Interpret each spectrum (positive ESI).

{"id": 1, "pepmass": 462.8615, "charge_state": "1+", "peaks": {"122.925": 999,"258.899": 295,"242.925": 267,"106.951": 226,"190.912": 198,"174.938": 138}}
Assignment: Likely inorganic or metal-containing ion. Retention time: 1.8 min.

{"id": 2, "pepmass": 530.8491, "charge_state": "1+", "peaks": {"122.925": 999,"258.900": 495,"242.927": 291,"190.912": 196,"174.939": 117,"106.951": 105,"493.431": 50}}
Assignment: Likely inorganic or metal-containing ion. Retention time: 1.8 min.

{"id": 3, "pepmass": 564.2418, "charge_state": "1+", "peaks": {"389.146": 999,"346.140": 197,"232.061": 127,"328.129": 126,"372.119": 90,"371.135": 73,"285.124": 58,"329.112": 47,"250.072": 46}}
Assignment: Tentative formulas, best first: C26H39NNaO11+, score 0.27. Retention time: 1.8 min.

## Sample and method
Species: Betula populifolia
Instrument: Orbitrap Fusion
Sample: material: flower; setting: botanical garden, adult live plants
Data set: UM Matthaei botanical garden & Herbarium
